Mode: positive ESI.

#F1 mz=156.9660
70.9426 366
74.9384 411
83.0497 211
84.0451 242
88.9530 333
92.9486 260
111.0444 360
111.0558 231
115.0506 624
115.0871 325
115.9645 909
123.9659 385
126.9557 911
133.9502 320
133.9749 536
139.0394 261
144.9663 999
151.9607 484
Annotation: Reads as inorganic or metal-containing ion. Estimated probability 0.80. RT 1.0 min.

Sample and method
Mass spectrometer: Q Exactive
Run details: run type: blank
Study: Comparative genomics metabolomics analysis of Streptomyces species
